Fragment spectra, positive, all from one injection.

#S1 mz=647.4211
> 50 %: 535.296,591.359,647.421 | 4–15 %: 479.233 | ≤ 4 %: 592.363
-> Precursor loses C4H8 to 591.359. Formula candidates: C30H63O14+, score 0.57. If right, neutral C30H62O14, [M+H]+. If C30H63O14+: main product ions: 591.359 C26H55O14+, 535.296 C22H47O14+, 479.233 C18H39O14+. Observed at 1007 s.

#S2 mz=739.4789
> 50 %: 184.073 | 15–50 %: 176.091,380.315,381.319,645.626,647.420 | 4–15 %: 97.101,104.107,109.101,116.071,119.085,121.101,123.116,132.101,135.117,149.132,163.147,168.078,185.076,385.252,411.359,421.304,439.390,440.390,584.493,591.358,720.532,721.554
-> Fragments with one fitting formula: 163.147 C12H19+, 149.132 C11H17+, 135.117 C10H15+, 123.116 C9H15+, 121.101 C9H13+, 119.085 C9H11+, 116.071 C5H10NO2+, 109.101 C8H13+, 104.107 C5H14NO+, 97.101 C7H13+. Observed at 1009 s.

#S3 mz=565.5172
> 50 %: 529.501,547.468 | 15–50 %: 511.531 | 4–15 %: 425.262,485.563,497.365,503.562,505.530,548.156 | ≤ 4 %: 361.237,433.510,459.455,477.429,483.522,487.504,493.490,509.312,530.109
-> Tentative composition C36H69O4+. Some main peaks are unassigned, so the spectrum may be mixed. Observed at 1011 s.

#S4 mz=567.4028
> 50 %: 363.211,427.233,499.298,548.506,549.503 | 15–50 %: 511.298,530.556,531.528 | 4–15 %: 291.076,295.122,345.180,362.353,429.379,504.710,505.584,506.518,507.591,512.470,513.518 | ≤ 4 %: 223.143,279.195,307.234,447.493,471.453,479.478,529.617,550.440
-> The ion is C36H55O5+. A better scan would help confirm this. Some main peaks are unassigned, so the spectrum may be mixed. Observed at 1019 s.

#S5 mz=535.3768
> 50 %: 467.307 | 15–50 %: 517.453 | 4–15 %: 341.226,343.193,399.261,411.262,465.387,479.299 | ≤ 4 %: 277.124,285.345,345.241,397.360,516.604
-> Tentative composition C35H51O4+. A better scan would help confirm this. Some main peaks are unassigned, so the spectrum may be mixed. Observed at 1019 s.

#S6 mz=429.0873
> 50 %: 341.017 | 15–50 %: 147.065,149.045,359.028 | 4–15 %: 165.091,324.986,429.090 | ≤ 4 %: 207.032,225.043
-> Likely siloxane background ion. Observed at 1019 s.

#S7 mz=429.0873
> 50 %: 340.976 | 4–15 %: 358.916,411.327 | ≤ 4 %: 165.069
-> Likely siloxane background ion. A better scan would help confirm this. Observed at 1019 s.

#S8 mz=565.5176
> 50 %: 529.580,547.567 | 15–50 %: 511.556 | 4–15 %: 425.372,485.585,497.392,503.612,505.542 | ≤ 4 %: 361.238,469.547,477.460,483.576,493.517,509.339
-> The ion is C36H69O4+. A better scan would help confirm this. Some main peaks are unassigned, so the spectrum may be mixed. Observed at 1021 s.

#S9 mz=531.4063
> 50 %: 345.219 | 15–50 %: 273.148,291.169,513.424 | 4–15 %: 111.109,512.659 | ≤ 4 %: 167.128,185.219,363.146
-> Tentative composition C30H59O5S+. A better scan would help confirm this. Some main peaks are unassigned, so the spectrum may be mixed. Observed at 1021 s.

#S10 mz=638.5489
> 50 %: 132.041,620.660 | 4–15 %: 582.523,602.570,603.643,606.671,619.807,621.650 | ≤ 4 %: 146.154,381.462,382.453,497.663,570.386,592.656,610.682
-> Likely inorganic or metal-containing ion. Observed at 1025 s.

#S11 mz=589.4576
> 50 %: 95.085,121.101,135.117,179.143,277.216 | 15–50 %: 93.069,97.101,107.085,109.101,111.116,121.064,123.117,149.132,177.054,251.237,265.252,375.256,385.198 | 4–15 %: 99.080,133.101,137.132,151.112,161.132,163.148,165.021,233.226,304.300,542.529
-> Formula candidates: C33H66O6P+, score 0.56; C35H61N2O5+, score 0.09. If right, neutral C33H65O6P, [M+H]+. If C33H66O6P+: fragments: 277.216 C18H29O2+, 265.252 C18H33O+, 251.237 C17H31O+, 233.226 C17H29+, 179.143 C12H19O+, 177.054 C10H9O3+, 163.148 C12H19+, 161.132 C12H17+, 151.112 C10H15O+, 149.132 C11H17+, 137.132 C10H17+, 135.117 C10H15+, 133.101 C10H13+, 123.117 C9H15+, 121.101 C9H13+, 121.064 C8H9O+, 111.116 C8H15+, 109.101 C8H13+, 107.085 C8H11+, 99.080 C6H11O+, 97.101 C7H13+, 95.085 C7H11+, 93.069 C7H9+. Observed at 1026 s.

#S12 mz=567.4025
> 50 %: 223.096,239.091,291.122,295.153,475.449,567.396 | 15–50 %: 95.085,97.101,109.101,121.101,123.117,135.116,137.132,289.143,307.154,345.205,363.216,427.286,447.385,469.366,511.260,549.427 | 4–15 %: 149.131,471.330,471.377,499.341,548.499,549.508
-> Likely formula C36H54O5 ([M+H]+, ion C36H55O5+). Likely class: Prenol lipids. Observed at 1029 s.
Annotated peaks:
  499.341 C31H47O5+ (loss of C5H8)
  469.366 C31H49O3+ (loss of C5H6O2)
  363.216 C21H31O5+
  345.205 C21H29O4+
  307.154 C17H23O5+
  295.153 C16H23O5+
  291.122 C16H19O5+
  289.143 C17H21O4+
  239.091 C12H15O5+
  223.096 C12H15O4+
  149.131 C11H17+
  137.132 C10H17+
  135.116 C10H15+
  123.117 C9H15+
  121.101 C9H13+
  109.101 C8H13+
  97.101 C7H13+
  95.085 C7H11+

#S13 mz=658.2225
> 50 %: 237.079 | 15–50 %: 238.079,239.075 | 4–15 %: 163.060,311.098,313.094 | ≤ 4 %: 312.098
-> Formula candidates: C31H36N3O13+, score 0.14. Observed at 1030 s.

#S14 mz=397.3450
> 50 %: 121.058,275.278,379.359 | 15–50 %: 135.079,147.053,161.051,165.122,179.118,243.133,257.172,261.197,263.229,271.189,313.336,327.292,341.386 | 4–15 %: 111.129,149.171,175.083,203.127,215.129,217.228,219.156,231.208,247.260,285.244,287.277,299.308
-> Tentative composition C28H45O+. A better scan would help confirm this. Some main peaks are unassigned, so the spectrum may be mixed. Observed at 1031 s.

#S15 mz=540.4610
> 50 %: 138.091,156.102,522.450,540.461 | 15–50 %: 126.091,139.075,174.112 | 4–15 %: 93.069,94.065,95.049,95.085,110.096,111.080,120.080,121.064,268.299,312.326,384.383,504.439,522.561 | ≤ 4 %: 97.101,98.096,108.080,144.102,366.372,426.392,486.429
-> Likely the lipid Cer 32:2;O4 (C32H61NO5, [M+H]+). Observed at 1034 s.
Annotated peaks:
  540.461 C32H62NO5+ (precursor)
  522.450 C32H60NO4+ (loss of H2O)
  504.439 C32H58NO3+ (loss of 2 H2O)
  384.383 C24H50NO2+ (loss of C8H12O3)
  312.326 C20H42NO+
  268.299 C18H38N+
  174.112 C8H16NO3+
  156.102 C8H14NO2+
  139.075 C8H11O2+
  138.091 C8H12NO+
  126.091 C7H12NO+
  121.064 C8H9O+
  120.080 C8H10N+
  111.080 C7H11O+
  110.096 C7H12N+
  95.085 C7H11+
  95.049 C6H7O+
  94.065 C6H8N+
  93.069 C7H9+

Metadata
Source given for the study: soil microbial community
MS platform: LTQ Orbitrap Velos Pro
Study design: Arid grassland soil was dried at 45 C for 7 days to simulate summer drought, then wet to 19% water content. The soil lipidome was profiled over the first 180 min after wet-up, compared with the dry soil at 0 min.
Material: arid grassland soil
Treatment: rewetting with water to 19% gravimetric water
Method: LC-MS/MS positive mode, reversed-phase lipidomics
Time: 20 min after wet-up
Title: Influence of drought and wet-up on the soil lipidome (PNNL Soils SFA)
